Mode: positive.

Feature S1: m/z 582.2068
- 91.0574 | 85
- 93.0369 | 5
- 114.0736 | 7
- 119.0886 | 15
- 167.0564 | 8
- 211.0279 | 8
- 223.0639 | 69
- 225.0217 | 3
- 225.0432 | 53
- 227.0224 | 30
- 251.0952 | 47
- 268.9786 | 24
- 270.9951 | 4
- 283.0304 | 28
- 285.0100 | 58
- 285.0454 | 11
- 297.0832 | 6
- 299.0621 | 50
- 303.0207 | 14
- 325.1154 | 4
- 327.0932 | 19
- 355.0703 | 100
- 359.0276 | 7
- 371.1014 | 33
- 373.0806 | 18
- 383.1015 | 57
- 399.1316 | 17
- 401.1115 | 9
Likely siloxane background ion. Eluted at 689 s.

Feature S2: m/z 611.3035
- 83.0858 | 3 = C6H11+
- 91.8704 | 1
- 97.1011 | 2 = C7H13+
- 107.0854 | 1 = C8H11+
- 111.0803 | 1 = C7H11O+
- 125.0962 | 5 = C8H13O+
- 142.0245 | 1
- 175.0968 | 3 = C8H15O4+
- 189.1124 | 2 = C9H17O4+
- 197.0784 | 8 = C8H14NaO4+
- 206.9043 | 1
- 211.0942 | 16 = C9H16NaO4+
- 213.1125 | 4 = C11H17O4+
- 227.1287 | 7 = C12H19O4+
- 419.6587 | 1
- 423.1989 | 20 = C20H32NaO8+ (loss of C9H16O4)
- 437.2150 | 9 = C21H34NaO8+ (loss of C8H14O4)
- 491.7118 | 1
- 529.9249 | 1
- 540.3282 | 1
- 596.0175 | 1
- 611.3043 | 100 = precursor
Ion formula probably C29H48NaO12+. Eluted at 567 s.

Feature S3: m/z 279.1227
- 83.0493 | 17 = C5H7O+ (loss of C10H12O4)
- 93.0699 | 11 = C7H9+ (loss of C8H10O5)
- 97.0648 | 27 = C6H9O+ (loss of C9H10O4)
- 137.0598 | 10 = C8H9O2+ (loss of C7H10O3)
- 141.0545 | 52 = C7H9O3+ (loss of C8H10O2)
- 149.0233 | 10 = C8H5O3+ (loss of C7H14O2)
- 149.0598 | 23 = C9H9O2+ (loss of C6H10O3)
- 159.1167 | 22 = C12H15+ (loss of C3H4O5)
- 165.0546 | 14 = C9H9O3+ (loss of C6H10O2)
- 167.0701 | 10 = C9H11O3+ (loss of C6H8O2)
- 173.0961 | 16 = C12H13O+ (loss of C3H6O4)
- 173.1325 | 17 = C13H17+ (loss of C2H2O5)
- 187.1118 | 19 = C13H15O+ (loss of C2H4O4)
- 187.1476 | 12
- 193.0496 | 28 = C10H9O4+ (loss of C5H10O)
- 201.0910 | 13 = C13H13O2+ (loss of C2H6O3)
- 205.1222 | 14 = C13H17O2+ (loss of C2H2O3)
- 215.1068 | 81 = C14H15O2+ (loss of CH2O2 + H2O)
- 219.0571 | 100
- 219.1016 | 10 = C13H15O3+ (loss of C2H4O2)
- 219.1378 | 14
- 225.0910 | 10 = C15H13O2+ (loss of 3 H2O)
- 233.1172 | 63 = C14H17O3+ (loss of CH2O2)
- 233.1531 | 29
- 243.1016 | 62 = C15H15O3+ (loss of 2 H2O)
- 261.1126 | 97 = C15H17O4+ (loss of H2O)
- 261.1485 | 22
- 279.1227 | 45 = precursor
The ion is C15H19O5+. Eluted at 461 s.

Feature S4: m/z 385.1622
- 81.0699 | 3 = C6H9+
- 97.0639 | 2 = C6H9O+
- 107.0853 | 3 = C8H11+
- 109.1009 | 3 = C8H13+
- 121.1009 | 3 = C9H13+
- 123.0797 | 3 = C8H11O+
- 133.1010 | 3 = C10H13+
- 147.1155 | 2
- 157.1010 | 3 = C12H13+
- 159.1163 | 2 = C12H15+
- 173.1321 | 2 = C13H17+
- 177.0905 | 2 = C11H13O2+
- 183.1161 | 2 = C14H15+
- 187.0755 | 2 = C12H11O2+ (loss of C8H15NaO4)
- 187.1118 | 2 = C13H15O+ (loss of C7H11NaO5)
- 225.0921 | 2 = C15H13O2+ (loss of C5H13NaO4)
- 247.1500 | 2
- 307.1337 | 2 = C20H19O3+ (loss of H7NaO3)
- 321.2214 | 3
- 325.1800 | 2
- 339.1555 | 2
- 339.1935 | 4
- 341.1724 | 29 = C19H26NaO4+ (loss of CO2)
- 344.1531 | 5
- 367.1507 | 6 = C20H24NaO5+ (loss of H2O)
- 367.1899 | 2
- 368.1785 | 2
- 385.1607 | 100 = precursor
Ion formula probably C20H26NaO6+. Eluted at 464 s.

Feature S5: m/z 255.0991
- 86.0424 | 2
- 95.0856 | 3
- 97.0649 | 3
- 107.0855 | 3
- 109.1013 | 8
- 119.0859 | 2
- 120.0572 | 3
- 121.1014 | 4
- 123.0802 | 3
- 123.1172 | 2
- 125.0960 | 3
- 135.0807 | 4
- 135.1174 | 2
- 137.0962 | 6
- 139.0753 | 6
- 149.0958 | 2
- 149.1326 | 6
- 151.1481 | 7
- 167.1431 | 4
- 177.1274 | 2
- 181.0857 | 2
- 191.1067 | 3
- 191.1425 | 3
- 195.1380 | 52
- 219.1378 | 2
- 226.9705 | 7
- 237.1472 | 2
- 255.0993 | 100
Likely formula C14H16O3 ([M+Na]+, ion C14H16NaO3+). Eluted at 523 s.

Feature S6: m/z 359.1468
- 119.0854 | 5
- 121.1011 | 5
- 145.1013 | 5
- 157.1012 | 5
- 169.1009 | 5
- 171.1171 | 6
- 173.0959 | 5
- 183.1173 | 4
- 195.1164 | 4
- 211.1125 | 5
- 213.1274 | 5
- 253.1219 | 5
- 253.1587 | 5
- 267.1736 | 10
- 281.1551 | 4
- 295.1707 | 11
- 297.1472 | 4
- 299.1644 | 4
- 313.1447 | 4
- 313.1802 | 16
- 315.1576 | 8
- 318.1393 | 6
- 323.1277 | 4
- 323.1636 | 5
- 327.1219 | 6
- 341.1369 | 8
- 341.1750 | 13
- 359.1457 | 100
Likely calcium adduct ion: CaC18H27N2OS+. Eluted at 466 s.

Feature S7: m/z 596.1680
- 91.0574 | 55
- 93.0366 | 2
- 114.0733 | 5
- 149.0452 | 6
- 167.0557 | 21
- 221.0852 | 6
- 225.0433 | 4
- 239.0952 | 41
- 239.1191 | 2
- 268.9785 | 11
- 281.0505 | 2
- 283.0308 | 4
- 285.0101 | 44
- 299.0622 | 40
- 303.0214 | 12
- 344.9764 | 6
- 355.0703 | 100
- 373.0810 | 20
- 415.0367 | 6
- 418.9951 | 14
Likely siloxane background ion. Eluted at 677 s.

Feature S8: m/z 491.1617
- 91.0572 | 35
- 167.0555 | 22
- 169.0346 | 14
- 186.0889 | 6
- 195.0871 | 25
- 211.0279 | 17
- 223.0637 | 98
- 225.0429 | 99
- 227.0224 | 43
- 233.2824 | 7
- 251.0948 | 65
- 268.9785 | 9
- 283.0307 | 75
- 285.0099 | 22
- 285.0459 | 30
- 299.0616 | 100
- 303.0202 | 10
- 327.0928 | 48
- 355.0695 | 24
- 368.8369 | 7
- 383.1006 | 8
Likely siloxane background ion. Eluted at 670 s.

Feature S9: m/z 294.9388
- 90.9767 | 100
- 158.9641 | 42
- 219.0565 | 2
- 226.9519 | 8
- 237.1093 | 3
Likely inorganic or metal-containing ion. Eluted at 720 s.

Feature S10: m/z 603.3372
- 78.9130 | 4
- 83.0855 | 8 = C6H11+
- 97.1013 | 34 = C7H13+
- 107.0855 | 9 = C8H11+
- 108.9746 | 4
- 109.9820 | 4
- 125.0960 | 52 = C8H13O+
- 135.0807 | 6 = C9H11O+
- 153.0910 | 19 = C9H13O2+
- 171.1020 | 11 = C9H15O3+
- 189.1123 | 52 = C9H17O4+
- 227.1279 | 100 = C12H19O4+
- 227.1487 | 9
- 242.9863 | 4
- 245.1387 | 6 = C12H21O5+
- 343.9742 | 4
- 379.2126 | 11 = C21H31O6+
- 397.2213 | 41 = C21H33O7+
- 415.2328 | 54 = C21H35O8+ (loss of C9H16O4)
- 549.3040 | 12
- 567.3148 | 20 = C30H47O10+ (loss of 2 H2O)
- 585.3243 | 12
Ion formula probably C30H51O12+. Eluted at 579 s.

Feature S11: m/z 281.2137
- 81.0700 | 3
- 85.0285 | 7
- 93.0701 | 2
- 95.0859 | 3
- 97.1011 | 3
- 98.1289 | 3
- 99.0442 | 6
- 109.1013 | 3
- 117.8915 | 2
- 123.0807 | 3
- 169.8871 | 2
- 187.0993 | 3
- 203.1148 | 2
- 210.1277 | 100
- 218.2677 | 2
No annotation. Eluted at 675 s.

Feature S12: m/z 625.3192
- 97.1012 | 5 = C7H13+
- 107.0857 | 1
- 125.0962 | 5 = C8H13O+
- 171.1013 | 1
- 189.1122 | 4 = C9H17O4+
- 211.0941 | 22 = C9H16NaO4+
- 214.8998 | 1
- 227.1279 | 7 = C12H19O4+
- 249.1095 | 1
- 256.2810 | 1
- 272.8669 | 1
- 349.1995 | 1
- 437.2148 | 26 = C21H34NaO8+ (loss of C9H16O4)
- 438.4490 | 1
- 625.3199 | 100 = precursor
Ion formula probably C30H50NaO12+. Eluted at 578 s.

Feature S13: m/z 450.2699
- 79.0547 | 2
- 81.0700 | 3
- 83.0856 | 7 = C6H11+
- 93.0699 | 2
- 97.1012 | 29 = C7H13+
- 107.0855 | 10 = C8H11+
- 125.0961 | 48 = C8H13O+
- 135.0806 | 4 = C9H11O+
- 143.1068 | 3
- 153.0913 | 6 = C9H13O2+
- 171.1017 | 10 = C9H15O3+
- 189.1122 | 50 = C9H17O4+
- 227.1280 | 100 = C12H19O4+
- 245.1136 | 2
- 245.1386 | 42 = C12H21O5+
- 369.2066 | 2
- 397.2233 | 20 = C21H33O7+ (loss of 2 H2O + NH3)
- 415.2331 | 56 = C21H35O8+ (loss of H2O + NH3)
Ion formula probably C21H40NO9+. Eluted at 481 s.

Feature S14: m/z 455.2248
- 81.0702 | 1 = C6H9+
- 83.0856 | 1 = C6H11+
- 95.0857 | 1 = C7H11+
- 97.0652 | 1 = C6H9O+
- 97.1013 | 2 = C7H13+
- 105.0697 | 1 = C8H9+
- 107.0856 | 1 = C8H11+
- 109.0648 | 1 = C7H9O+
- 109.1013 | 1 = C8H13+
- 119.0858 | 1 = C9H11+
- 121.1013 | 1 = C9H13+
- 125.0961 | 5 = C8H13O+
- 133.1016 | 1 = C10H13+
- 135.0804 | 1 = C9H11O+
- 143.1063 | 1 = C8H15O2+
- 145.1014 | 1 = C11H13+
- 171.1025 | 1 = C9H15O3+
- 173.0958 | 1 = C12H13O+
- 179.1055 | 1
- 189.1124 | 4 = C9H17O4+
- 197.1332 | 1 = C15H17+
- 211.0940 | 17 = C9H16NaO4+
- 245.1378 | 4 = C12H21O5+
- 267.1203 | 15 = C12H20NaO5+ (loss of C9H16O4)
- 267.1468 | 1
- 414.1992 | 1
- 437.1942 | 1
- 455.2255 | 100 = precursor
Ion formula probably C21H36NaO9+. Eluted at 473 s.

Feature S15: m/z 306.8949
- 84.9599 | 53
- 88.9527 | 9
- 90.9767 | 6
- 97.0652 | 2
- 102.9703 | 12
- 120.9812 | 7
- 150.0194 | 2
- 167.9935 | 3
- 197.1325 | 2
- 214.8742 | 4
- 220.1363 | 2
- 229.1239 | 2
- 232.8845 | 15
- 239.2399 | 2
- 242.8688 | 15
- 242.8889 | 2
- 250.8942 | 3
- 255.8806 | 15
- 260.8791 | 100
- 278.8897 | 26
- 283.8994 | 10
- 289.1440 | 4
Likely inorganic or metal-containing ion. Eluted at 787 s.

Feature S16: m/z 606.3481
- 79.0543 | 5 = C6H7+
- 83.0857 | 26 = C6H11+
- 93.0701 | 4 = C7H9+
- 97.1012 | 33 = C7H13+
- 107.0856 | 5 = C8H11+
- 111.0805 | 15 = C7H11O+
- 125.0961 | 45 = C8H13O+
- 135.0804 | 5 = C9H11O+
- 139.0754 | 9 = C8H11O2+
- 143.1067 | 4 = C8H15O2+
- 153.0911 | 14 = C9H13O2+
- 157.0864 | 8 = C8H13O3+
- 171.1017 | 7 = C9H15O3+
- 175.0967 | 30 = C8H15O4+
- 189.1123 | 56 = C9H17O4+
- 213.1122 | 45 = C11H17O4+
- 227.1280 | 100 = C12H19O4+
- 231.1228 | 5 = C11H19O5+
- 245.1391 | 11 = C12H21O5+
- 365.1976 | 8
- 379.2106 | 4
- 383.2064 | 41 = C20H31O7+
- 397.2234 | 20 = C21H33O7+
- 401.2175 | 52 = C20H33O8+
- 415.2335 | 33 = C21H35O8+ (loss of C8H17NO4)
- 535.2922 | 11 = C29H43O9+ (loss of H9NO3)
- 553.3000 | 28 = C29H45O10+ (loss of 2 H2O + NH3)
- 571.3145 | 25
Ion formula probably C29H52NO12+. Eluted at 567 s.

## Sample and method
Source given for the study: environmental samples
Acquired on: Q Exactive
Run details: extract: solid phase extraction (PPL), methanol; setting: oxycline; material: dissolved organic matter from seawater (PPL extract); method: C18 reverse phase, Q Exactive, positive ESI
Dataset: Lab ETNP 2017 and 2018
